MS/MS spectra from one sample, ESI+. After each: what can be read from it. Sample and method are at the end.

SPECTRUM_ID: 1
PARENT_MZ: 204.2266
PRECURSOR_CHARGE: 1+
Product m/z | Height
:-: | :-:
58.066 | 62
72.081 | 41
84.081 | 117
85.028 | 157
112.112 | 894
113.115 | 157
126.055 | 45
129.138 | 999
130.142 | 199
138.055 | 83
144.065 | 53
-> Ion formula C10H27N4+; adduct and structure open. The selected precursor is its M+1 isotope peak. RT 50 s.

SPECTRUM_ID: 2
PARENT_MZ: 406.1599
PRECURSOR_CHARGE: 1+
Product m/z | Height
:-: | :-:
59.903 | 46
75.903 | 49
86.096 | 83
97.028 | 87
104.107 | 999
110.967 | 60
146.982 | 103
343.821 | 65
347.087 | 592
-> Fragments: 347.087 C12H21NaO8P+, 146.982 C2H5NaO4P+, 104.107 C5H14NO+. A weak lead: LPC 7:1;O, C15H30NO8P, [M+Na]+. Confidence 0.86. RT 53 s.

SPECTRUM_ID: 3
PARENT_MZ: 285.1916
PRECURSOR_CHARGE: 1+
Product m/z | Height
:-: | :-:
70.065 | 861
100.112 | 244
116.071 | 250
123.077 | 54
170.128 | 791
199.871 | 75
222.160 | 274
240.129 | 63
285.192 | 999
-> Assigned ions: 222.160 C12H20N3O+, 170.128 C8H16N3O+, 123.077 C3H11N2O3+, 116.071 C5H10NO2+, 100.112 C6H14N+, 70.065 C4H8N+. C13H25N4O3+; most likely C13H24N4O3 as [M+H]+. No structure assigned. Confidence 0.78. RT 107 s.

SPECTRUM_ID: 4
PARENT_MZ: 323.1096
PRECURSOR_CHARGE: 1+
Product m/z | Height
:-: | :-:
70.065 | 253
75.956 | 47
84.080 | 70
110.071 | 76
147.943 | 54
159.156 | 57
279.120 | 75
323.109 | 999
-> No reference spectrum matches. Candidate ion formulas, none certain: C12H15N6O5+ (66% of fragment height). Precursor loses CO2 to 279.120. By mass alone: 110.071 C5H8N3+, 84.080 C5H10N+, 70.065 C4H8N+. RT 134 s.

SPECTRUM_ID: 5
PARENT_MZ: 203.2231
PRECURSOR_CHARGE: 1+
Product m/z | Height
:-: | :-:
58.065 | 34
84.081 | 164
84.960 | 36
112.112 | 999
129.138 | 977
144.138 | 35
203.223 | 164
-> Peaks explained: 129.138 C7H17N2+, 84.081 C5H10N+. [M+H]+ of C10H26N4: Spermine, NCCCNCCCCNCCCN. Confidence 0.92. RT 142 s.
Structure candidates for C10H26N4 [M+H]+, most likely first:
  Spermine, NCCCNCCCCNCCCN 0.92
  none of these 0.08

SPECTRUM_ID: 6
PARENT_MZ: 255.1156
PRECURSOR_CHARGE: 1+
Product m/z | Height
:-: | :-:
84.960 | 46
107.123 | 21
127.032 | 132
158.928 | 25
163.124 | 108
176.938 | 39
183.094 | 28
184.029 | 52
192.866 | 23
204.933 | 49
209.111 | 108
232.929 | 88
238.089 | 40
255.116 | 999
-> Peaks explained: 238.089 C12H16NO2S+, 209.111 C11H17N2S+, 163.124 C10H15N2+, 127.032 C5H7N2S+. Ion formula probably C12H19N2O2S+. Confidence 0.65. RT 148 s.

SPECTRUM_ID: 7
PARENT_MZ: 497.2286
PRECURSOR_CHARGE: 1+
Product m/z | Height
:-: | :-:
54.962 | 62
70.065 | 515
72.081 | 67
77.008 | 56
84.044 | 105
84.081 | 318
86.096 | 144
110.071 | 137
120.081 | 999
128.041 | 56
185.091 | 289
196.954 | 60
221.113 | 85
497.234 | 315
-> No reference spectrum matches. No formula scored well. By mass alone: 120.081 C8H10N+, 84.081 C5H10N+, 70.065 C4H8N+. RT 150 s.

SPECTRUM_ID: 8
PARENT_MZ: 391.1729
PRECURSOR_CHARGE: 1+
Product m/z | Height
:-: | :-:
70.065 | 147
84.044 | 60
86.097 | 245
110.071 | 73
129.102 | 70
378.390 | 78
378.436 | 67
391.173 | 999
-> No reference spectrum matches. No formula scored well. By mass alone: 110.071 C5H8N3+, 86.097 C5H12N+, 70.065 C4H8N+. RT 160 s.

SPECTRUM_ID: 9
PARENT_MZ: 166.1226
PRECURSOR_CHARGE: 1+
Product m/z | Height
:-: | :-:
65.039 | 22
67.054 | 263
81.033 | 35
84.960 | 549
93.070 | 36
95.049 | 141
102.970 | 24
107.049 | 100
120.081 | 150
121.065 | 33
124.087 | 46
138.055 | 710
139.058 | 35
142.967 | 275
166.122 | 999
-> Ion formula probably C10H16NO+. The call may need more than this one scan. RT 160 s.

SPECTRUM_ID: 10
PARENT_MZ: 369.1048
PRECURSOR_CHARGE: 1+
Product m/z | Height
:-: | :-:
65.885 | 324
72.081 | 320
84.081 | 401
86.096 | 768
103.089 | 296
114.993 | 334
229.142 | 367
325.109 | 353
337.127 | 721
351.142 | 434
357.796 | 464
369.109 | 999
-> Ion formula probably C17H18N2NaO6+. Another ion of the same compound would help confirm this. RT 161 s.

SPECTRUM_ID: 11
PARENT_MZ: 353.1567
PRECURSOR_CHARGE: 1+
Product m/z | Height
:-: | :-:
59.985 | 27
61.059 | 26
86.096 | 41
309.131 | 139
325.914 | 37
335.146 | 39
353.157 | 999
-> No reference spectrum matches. No formula scored well. Precursor loses H2O to 335.146. By mass alone: 86.096 C5H12N+. RT 166 s.

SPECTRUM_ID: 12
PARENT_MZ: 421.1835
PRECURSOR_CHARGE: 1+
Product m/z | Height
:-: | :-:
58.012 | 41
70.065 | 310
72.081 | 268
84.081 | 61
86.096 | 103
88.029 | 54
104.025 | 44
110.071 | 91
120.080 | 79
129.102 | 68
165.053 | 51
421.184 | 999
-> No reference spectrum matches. No formula scored well. By mass alone: 86.096 C5H12N+, 72.081 C4H10N+, 70.065 C4H8N+. RT 178 s.

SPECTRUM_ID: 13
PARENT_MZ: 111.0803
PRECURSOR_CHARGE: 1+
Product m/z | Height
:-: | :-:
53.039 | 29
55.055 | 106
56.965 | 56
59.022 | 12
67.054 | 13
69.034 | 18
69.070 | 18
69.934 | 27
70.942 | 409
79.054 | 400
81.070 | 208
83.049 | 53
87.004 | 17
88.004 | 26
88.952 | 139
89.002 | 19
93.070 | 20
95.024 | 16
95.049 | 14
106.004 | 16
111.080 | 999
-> Fragment formulas: 83.049 C5H7O+, 81.070 C6H9+, 79.054 C6H7+, 55.055 C4H7+. Ion formula C7H11O+; adduct and structure open. Confidence 0.91. RT 181 s.

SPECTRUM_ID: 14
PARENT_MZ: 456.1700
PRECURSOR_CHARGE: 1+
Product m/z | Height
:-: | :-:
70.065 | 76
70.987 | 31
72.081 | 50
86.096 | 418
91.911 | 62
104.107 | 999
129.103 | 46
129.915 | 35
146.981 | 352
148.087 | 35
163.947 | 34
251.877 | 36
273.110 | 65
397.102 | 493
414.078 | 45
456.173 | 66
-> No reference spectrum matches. No formula scored well. By mass alone: 104.107 C5H14NO+, 86.096 C5H12N+, 70.065 C4H8N+. RT 182 s.

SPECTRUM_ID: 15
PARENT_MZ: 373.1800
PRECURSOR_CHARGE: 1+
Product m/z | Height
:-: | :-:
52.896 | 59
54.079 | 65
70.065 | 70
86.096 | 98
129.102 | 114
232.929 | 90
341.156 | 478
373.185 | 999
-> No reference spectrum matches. No formula scored well. By mass alone: 86.096 C5H12N+, 70.065 C4H8N+. RT 185 s.

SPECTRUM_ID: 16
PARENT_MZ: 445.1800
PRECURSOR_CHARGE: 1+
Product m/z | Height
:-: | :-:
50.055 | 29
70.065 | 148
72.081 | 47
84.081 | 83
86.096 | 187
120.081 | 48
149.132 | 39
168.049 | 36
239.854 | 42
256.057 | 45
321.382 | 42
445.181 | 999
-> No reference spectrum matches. Candidate ion formulas, none certain: C19H29N2O10+ (72% of fragment height). By mass alone: 86.096 C5H12N+, 84.081 C5H10N+, 70.065 C4H8N+. RT 189 s.

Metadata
Sample origin: Mus musculus
Instrument: Q Exactive
Study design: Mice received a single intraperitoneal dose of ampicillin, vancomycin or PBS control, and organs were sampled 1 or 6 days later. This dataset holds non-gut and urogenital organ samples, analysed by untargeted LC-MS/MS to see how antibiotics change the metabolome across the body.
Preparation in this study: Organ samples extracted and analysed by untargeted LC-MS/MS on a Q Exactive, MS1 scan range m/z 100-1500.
Sex: female
Material: thymus
Data set: ABX 3D Mouse Plates 22-28
